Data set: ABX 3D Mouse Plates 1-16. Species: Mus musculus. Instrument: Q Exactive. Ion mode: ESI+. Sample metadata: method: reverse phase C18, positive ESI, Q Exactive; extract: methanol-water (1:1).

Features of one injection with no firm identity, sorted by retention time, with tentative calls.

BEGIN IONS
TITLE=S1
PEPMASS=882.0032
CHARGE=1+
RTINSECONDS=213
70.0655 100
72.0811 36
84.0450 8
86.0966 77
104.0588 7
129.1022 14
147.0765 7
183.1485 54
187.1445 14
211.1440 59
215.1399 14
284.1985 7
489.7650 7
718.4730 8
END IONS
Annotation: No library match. No confident formula. Fragments with one fitting formula: 147.0765 C5H11N2O3+, 86.0966 C5H12N+, 84.0450 C4H6NO+, 72.0811 C4H10N+, 70.0655 C4H8N+. Often a marker: 86.0966 (leucine or isoleucine immonium), 70.0655 (proline immonium); isomers are possible.

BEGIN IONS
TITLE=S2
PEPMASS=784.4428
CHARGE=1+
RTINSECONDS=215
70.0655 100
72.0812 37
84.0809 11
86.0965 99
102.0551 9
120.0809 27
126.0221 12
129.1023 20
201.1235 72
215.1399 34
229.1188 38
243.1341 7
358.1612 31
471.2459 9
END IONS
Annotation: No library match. No confident formula. Fragments with one fitting formula: 120.0809 C8H10N+, 102.0551 C4H8NO2+, 86.0965 C5H12N+, 84.0809 C5H10N+, 72.0812 C4H10N+, 70.0655 C4H8N+. Often a marker: 120.0809 (phenylalanine immonium), 86.0965 (leucine or isoleucine immonium), 70.0655 (proline immonium); isomers are possible.

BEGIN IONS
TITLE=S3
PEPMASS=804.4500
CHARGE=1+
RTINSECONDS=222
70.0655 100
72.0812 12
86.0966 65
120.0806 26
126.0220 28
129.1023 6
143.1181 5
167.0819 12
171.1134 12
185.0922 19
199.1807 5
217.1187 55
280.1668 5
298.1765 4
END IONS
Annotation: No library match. No confident formula. Fragments with one fitting formula: 171.1134 C8H15N2O2+, 167.0819 C8H11N2O2+, 143.1181 C7H15N2O+, 120.0806 C8H10N+, 86.0966 C5H12N+, 72.0812 C4H10N+, 70.0655 C4H8N+. Often a marker: 120.0806 (phenylalanine immonium), 86.0966 (leucine or isoleucine immonium), 70.0655 (proline immonium); isomers are possible.

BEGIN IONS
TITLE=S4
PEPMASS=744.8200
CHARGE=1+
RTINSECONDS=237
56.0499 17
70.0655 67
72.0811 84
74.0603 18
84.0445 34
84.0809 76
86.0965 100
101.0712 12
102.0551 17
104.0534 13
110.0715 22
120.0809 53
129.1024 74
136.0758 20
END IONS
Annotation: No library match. No confident formula. Fragments with one fitting formula: 136.0758 C8H10NO+, 120.0809 C8H10N+, 110.0715 C5H8N3+, 102.0551 C4H8NO2+, 101.0712 C4H9N2O+, 86.0965 C5H12N+, 84.0809 C5H10N+, 84.0445 C4H6NO+, 74.0603 C3H8NO+, 72.0811 C4H10N+, 70.0655 C4H8N+, 56.0499 C3H6N+. Often a marker: 136.0758 (tyrosine immonium), 120.0809 (phenylalanine immonium), 110.0715 (histidine immonium); isomers are possible.

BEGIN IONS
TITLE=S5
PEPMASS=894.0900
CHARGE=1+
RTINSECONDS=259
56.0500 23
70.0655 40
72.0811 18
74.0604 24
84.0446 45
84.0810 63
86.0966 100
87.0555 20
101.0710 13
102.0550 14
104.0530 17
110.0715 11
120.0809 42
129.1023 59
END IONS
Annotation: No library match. No confident formula. Fragments with one fitting formula: 120.0809 C8H10N+, 110.0715 C5H8N3+, 102.0550 C4H8NO2+, 101.0710 C4H9N2O+, 87.0555 C3H7N2O+, 86.0966 C5H12N+, 84.0810 C5H10N+, 84.0446 C4H6NO+, 74.0604 C3H8NO+, 72.0811 C4H10N+, 70.0655 C4H8N+, 56.0500 C3H6N+. Often a marker: 120.0809 (phenylalanine immonium), 86.0966 (leucine or isoleucine immonium), 84.0810 (lysine or pipecolate immonium); isomers are possible.

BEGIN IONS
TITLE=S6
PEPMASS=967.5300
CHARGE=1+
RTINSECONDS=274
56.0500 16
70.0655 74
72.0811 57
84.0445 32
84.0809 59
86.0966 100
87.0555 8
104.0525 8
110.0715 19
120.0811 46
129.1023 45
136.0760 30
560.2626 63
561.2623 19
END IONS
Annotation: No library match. No confident formula. Fragments with one fitting formula: 136.0760 C8H10NO+, 120.0811 C8H10N+, 110.0715 C5H8N3+, 87.0555 C3H7N2O+, 86.0966 C5H12N+, 84.0809 C5H10N+, 84.0445 C4H6NO+, 72.0811 C4H10N+, 70.0655 C4H8N+, 56.0500 C3H6N+. Often a marker: 136.0760 (tyrosine immonium), 120.0811 (phenylalanine immonium), 110.0715 (histidine immonium); isomers are possible.

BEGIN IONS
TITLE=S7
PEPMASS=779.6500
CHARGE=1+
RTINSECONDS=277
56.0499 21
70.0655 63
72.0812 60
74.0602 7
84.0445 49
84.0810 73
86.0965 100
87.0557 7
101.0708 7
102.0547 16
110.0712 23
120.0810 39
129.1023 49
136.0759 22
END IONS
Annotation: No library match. No confident formula. Fragments with one fitting formula: 136.0759 C8H10NO+, 120.0810 C8H10N+, 110.0712 C5H8N3+, 102.0547 C4H8NO2+, 101.0708 C4H9N2O+, 87.0557 C3H7N2O+, 86.0965 C5H12N+, 84.0810 C5H10N+, 84.0445 C4H6NO+, 74.0602 C3H8NO+, 72.0812 C4H10N+, 70.0655 C4H8N+, 56.0499 C3H6N+. Often a marker: 136.0759 (tyrosine immonium), 120.0810 (phenylalanine immonium), 110.0712 (histidine immonium); isomers are possible.

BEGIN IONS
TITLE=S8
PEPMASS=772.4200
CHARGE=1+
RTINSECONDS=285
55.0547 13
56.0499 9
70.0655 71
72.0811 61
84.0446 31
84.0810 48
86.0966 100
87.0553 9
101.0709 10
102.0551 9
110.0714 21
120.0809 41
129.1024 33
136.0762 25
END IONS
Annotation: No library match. No confident formula. Fragments with one fitting formula: 136.0762 C8H10NO+, 120.0809 C8H10N+, 110.0714 C5H8N3+, 102.0551 C4H8NO2+, 101.0709 C4H9N2O+, 87.0553 C3H7N2O+, 86.0966 C5H12N+, 84.0810 C5H10N+, 84.0446 C4H6NO+, 72.0811 C4H10N+, 70.0655 C4H8N+, 56.0499 C3H6N+, 55.0547 C4H7+. Often a marker: 136.0762 (tyrosine immonium), 120.0809 (phenylalanine immonium), 110.0714 (histidine immonium); isomers are possible.

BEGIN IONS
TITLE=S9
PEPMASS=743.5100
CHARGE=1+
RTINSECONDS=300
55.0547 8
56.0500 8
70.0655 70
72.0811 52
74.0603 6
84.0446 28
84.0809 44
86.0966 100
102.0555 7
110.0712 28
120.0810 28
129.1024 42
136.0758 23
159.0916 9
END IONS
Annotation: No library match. No confident formula. Fragments with one fitting formula: 159.0916 C10H11N2+, 136.0758 C8H10NO+, 120.0810 C8H10N+, 110.0712 C5H8N3+, 102.0555 C4H8NO2+, 86.0966 C5H12N+, 84.0809 C5H10N+, 84.0446 C4H6NO+, 74.0603 C3H8NO+, 72.0811 C4H10N+, 70.0655 C4H8N+, 56.0500 C3H6N+, 55.0547 C4H7+. Often a marker: 136.0758 (tyrosine immonium), 120.0810 (phenylalanine immonium), 110.0712 (histidine immonium); isomers are possible.

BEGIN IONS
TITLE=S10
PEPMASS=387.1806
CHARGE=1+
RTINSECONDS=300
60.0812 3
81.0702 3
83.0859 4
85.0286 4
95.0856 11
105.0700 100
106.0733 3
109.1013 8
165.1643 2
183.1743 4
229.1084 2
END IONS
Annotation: Best ion formula, uncertain: C22H27O6+.
Fragment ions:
- 95.0856 = C7H11+
- 105.0700 = C8H9+
- 109.1013 = C8H13+

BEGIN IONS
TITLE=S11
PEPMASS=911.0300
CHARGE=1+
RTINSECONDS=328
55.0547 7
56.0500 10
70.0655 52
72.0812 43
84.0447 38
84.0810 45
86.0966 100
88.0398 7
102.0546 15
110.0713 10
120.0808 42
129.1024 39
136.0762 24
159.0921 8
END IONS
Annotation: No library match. No confident formula. Fragments with one fitting formula: 159.0921 C10H11N2+, 136.0762 C8H10NO+, 120.0808 C8H10N+, 110.0713 C5H8N3+, 102.0546 C4H8NO2+, 88.0398 C3H6NO2+, 86.0966 C5H12N+, 84.0810 C5H10N+, 84.0447 C4H6NO+, 72.0812 C4H10N+, 70.0655 C4H8N+, 56.0500 C3H6N+, 55.0547 C4H7+. Often a marker: 136.0762 (tyrosine immonium), 120.0808 (phenylalanine immonium), 86.0966 (leucine or isoleucine immonium); isomers are possible.

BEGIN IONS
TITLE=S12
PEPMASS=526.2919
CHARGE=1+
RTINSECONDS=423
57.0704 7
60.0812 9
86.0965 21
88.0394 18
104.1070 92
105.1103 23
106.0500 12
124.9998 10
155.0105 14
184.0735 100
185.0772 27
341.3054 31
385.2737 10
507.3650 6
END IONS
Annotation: Best ion formula, uncertain: C27H45NO7P+. A better scan would help confirm this.
Fragment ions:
- 57.0704 = C4H9+
- 60.0812 = C3H10N+
- 86.0965 = C5H12N+
- 88.0394 = C3H6NO2+
- 104.1070 = C5H14NO+
- 106.0500 = C3H8NO3+
- 124.9998 = C2H6O4P+
- 155.0105 = C3H8O5P+
- 184.0735 = C5H15NO4P+
- 341.3054 = C21H41O3+
- 385.2737 = C25H37O3+

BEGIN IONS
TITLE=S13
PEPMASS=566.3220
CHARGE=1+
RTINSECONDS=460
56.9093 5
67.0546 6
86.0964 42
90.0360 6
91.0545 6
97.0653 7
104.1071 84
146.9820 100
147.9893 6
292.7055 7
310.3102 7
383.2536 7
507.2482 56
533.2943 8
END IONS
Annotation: Probably LPC 20:4, C28H50NO7P, as [M+Na]+.
Fragment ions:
- 67.0546 = C5H7+
- 86.0964 = C5H12N+
- 91.0545 = C7H7+
- 97.0653 = C6H9O+
- 104.1071 = C5H14NO+
- 146.9820 = C2H5NaO4P+
- 310.3102 = C20H40NO+
- 507.2482 = C25H41NaO7P+ (C3H9N lost)

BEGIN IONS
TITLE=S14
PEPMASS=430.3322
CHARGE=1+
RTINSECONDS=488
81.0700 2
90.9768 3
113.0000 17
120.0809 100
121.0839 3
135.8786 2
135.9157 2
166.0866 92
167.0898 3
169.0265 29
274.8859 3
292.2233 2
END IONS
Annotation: Likely formula C27H43NO3 ([M+H]+, ion C27H44NO3+). Class: Carboxylic acids and derivatives. A better scan would help confirm this.
Fragment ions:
- 120.0809 = C8H10N+
- 166.0866 = C9H12NO2+
